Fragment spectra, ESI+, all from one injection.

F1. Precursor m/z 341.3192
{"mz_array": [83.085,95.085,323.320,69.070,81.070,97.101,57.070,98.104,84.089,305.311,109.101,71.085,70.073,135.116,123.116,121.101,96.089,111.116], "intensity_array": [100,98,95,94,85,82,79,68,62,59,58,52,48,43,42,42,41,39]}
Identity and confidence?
Composition C25H41+; not identified further. A better scan would help confirm this. (p = 0.98). Retention 9.2 min.

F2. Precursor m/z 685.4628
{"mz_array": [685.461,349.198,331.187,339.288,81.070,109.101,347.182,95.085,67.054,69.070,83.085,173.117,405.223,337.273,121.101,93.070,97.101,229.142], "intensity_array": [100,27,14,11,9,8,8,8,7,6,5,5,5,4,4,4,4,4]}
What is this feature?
Likely formula C39H66O8 ([M+Na]+, ion C39H66NaO8+). This ion alone may not settle the call. (p = 0.73). Retention 9.1 min.

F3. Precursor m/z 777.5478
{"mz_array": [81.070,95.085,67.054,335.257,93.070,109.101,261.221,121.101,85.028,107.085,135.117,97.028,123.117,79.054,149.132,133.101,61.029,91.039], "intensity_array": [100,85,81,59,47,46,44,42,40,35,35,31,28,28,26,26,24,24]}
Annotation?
Fragments with one fitting formula: 109.101 C8H13+, 95.085 C7H11+, 93.070 C7H9+, 81.070 C6H9+, 67.054 C5H7+. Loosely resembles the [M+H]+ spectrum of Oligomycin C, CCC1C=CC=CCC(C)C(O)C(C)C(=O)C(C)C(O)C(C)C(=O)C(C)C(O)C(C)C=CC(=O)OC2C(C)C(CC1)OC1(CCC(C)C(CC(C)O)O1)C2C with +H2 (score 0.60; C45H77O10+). Retention 9.0 min.

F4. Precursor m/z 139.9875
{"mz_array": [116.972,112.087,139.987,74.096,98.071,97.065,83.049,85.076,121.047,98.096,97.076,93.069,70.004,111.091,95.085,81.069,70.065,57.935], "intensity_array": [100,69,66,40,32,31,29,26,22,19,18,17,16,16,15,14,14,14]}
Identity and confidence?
Reads as inorganic or metal-containing ion. A better scan would help confirm this. (p = 0.78). Retention 9.0 min.

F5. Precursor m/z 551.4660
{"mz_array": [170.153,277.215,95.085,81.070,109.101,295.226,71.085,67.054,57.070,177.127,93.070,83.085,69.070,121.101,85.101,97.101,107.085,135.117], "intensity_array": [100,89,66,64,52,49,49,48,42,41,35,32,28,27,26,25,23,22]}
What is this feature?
Tentative composition C34H63O5+. This ion alone may not settle the call. (p = 0.60). Retention 9.2 min.

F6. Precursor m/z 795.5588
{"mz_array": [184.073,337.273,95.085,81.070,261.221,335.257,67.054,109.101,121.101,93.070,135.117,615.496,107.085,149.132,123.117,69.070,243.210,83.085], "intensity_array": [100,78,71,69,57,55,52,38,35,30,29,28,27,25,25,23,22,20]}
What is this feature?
Precursor loses C6H12O6 to 615.496. Tentative composition C42H81N2NaO8P+. This ion alone may not settle the call. (p = 0.80). Retention 9.1 min.

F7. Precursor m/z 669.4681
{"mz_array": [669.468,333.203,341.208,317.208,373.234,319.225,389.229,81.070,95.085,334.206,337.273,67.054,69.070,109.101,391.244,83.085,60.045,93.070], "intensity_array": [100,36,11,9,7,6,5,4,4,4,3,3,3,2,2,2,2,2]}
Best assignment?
Tentative composition C39H66NaO7+. Retention 9.1 min.

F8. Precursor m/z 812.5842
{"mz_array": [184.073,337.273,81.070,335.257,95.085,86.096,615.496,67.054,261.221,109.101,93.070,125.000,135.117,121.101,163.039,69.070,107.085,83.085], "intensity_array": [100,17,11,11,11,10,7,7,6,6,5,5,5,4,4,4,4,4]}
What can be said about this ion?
Fragments with one fitting formula: 109.101 C8H13+, 95.085 C7H11+, 86.096 C5H12N+, 81.070 C6H9+, 67.054 C5H7+. Retention 9.1 min.

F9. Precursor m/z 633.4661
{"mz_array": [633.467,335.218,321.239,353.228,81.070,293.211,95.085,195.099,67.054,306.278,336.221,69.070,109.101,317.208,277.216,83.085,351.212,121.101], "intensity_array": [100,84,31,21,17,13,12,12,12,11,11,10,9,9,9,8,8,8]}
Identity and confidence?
Tentative composition C36H66NaO7+. This ion alone may not settle the call. (p = 0.64). Retention 8.9 min.

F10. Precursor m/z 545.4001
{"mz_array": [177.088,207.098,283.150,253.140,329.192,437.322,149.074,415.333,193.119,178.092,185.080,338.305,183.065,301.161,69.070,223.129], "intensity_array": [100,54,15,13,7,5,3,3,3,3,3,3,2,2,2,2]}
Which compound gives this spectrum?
Tentative composition C28H58NaO8+. This ion alone may not settle the call. (p = 0.65). Retention 8.9 min.

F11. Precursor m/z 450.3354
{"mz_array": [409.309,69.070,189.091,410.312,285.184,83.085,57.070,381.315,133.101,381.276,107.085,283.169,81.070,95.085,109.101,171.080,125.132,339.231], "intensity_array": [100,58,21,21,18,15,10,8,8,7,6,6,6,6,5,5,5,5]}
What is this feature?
Tentative composition C30H44NO2+. This ion alone may not settle the call. (p = 0.70). Retention 9.0 min.

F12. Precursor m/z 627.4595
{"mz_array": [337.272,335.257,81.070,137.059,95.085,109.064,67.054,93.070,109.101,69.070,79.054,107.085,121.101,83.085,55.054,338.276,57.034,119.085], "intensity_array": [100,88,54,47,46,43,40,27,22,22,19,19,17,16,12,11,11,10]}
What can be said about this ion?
Tentative composition C39H63O6+. A better scan would help confirm this. (p = 0.79). Retention 9.2 min.

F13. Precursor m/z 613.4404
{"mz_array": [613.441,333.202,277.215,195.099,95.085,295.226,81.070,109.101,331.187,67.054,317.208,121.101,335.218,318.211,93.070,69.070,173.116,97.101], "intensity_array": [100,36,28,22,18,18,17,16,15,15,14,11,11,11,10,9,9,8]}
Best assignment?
Fragments with one fitting formula: 109.101 C8H13+, 95.085 C7H11+, 93.070 C7H9+, 81.070 C6H9+, 67.054 C5H7+. Retention 9.2 min.

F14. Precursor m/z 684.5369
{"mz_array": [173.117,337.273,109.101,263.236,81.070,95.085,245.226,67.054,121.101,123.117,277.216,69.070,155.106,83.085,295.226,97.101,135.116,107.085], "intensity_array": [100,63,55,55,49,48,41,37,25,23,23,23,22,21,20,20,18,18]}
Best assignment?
Tentative composition C39H74NO8+. A better scan would help confirm this. (p = 0.72). Retention 8.9 min.

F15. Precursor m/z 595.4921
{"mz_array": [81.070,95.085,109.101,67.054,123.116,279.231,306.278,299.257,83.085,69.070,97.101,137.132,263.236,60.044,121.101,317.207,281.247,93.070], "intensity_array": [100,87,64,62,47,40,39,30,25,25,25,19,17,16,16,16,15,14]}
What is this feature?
Tentative composition C36H67O6+. (p = 0.81). Retention 9.2 min.

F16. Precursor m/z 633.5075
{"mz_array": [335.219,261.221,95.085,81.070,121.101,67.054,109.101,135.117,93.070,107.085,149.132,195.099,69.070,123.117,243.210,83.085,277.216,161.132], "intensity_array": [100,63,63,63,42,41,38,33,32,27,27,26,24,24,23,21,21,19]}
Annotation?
Tentative composition C39H69O6+. (p = 0.79). Retention 9.1 min.

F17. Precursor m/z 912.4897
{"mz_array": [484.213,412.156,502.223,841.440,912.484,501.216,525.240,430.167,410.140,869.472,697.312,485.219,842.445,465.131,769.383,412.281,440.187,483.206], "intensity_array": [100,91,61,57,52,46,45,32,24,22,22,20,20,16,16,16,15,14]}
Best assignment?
Unknown. Retention 9.1 min.

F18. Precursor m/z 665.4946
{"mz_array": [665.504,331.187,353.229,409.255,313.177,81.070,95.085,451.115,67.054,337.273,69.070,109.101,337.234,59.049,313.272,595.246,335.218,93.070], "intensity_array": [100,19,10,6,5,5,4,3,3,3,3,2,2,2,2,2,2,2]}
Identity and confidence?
Fragments with one fitting formula: 109.101 C8H13+, 95.085 C7H11+, 81.070 C6H9+, 69.070 C5H9+, 67.054 C5H7+. Retention 8.9 min.

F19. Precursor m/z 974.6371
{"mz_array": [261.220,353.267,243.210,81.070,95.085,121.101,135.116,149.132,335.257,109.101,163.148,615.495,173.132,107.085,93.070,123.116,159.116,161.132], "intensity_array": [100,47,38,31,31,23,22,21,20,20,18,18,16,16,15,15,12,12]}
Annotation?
Fragments with one fitting formula: 149.132 C11H17+, 135.116 C10H15+, 109.101 C8H13+, 95.085 C7H11+, 81.070 C6H9+. Retention 9.1 min.

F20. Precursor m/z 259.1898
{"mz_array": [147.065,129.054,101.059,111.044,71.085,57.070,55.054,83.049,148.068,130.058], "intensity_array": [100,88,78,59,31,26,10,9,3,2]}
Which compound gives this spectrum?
Fragment formulas: 147.065 C6H11O4+, 129.054 C6H9O3+, 111.044 C6H7O2+, 101.059 C5H9O2+, 71.085 C5H11+, 57.070 C4H9+. [M+H]+ of C14H26O4; probably Mono(2-ethylhexyl) adipate, CCCCC(CC)COC(=O)CCCCC(=O)O or a near isomer. Class: Fatty Acyls. (p = 0.83). Retention 9.3 min.
Possible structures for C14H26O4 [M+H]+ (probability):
  0.40 Mono(2-ethylhexyl) adipate, CCCCC(CC)COC(=O)CCCCC(=O)O
  0.04 Diisobutyl adipate, CC(C)COC(=O)CCCCC(=O)OCC(C)C
  0.56 none of these

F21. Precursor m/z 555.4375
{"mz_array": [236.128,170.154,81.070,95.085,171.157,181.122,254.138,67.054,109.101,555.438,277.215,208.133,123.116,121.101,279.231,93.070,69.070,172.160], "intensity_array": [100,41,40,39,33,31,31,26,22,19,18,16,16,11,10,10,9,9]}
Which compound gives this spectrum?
Tentative composition C34H60NaO4+. This ion alone may not settle the call. (p = 0.57). Retention 9.1 min.

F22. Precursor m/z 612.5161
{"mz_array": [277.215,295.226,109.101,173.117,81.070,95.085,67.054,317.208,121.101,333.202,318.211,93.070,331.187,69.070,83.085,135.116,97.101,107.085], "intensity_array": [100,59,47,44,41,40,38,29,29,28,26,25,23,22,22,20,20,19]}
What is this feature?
Likely formula C36H66O6 ([M+NH4]+, ion C36H70NO6+). A better scan would help confirm this. (p = 0.79). Retention 9.3 min.

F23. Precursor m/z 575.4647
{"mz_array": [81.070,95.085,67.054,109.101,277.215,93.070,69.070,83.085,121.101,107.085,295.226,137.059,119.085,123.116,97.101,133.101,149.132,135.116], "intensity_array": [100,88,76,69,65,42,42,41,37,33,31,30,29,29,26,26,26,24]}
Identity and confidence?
Tentative composition C36H63O5+. Retention 9.2 min.

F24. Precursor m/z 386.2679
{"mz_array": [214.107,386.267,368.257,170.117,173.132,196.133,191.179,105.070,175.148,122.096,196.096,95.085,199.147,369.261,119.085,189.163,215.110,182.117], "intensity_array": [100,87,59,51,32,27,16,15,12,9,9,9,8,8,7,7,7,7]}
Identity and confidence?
Precursor loses H2O to 368.257. Likely formula C24H35NO3 ([M+H]+, ion C24H36NO3+). (p = 0.91). Retention 9.0 min.

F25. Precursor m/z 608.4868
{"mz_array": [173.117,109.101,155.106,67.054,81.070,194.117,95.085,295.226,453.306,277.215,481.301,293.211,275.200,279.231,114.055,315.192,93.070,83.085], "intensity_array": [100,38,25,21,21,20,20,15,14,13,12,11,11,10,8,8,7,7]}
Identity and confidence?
Tentative composition C36H66NO6+. This ion alone may not settle the call. (p = 0.61). Retention 9.1 min.

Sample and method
Source: Alternaria
Acquired on: Q Exactive
Method: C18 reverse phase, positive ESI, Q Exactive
Time: 3 weeks
Extract: ethyl acetate
Material: fungal culture extract
Data set: Chemical and Genetic Fungal Diversity
Repository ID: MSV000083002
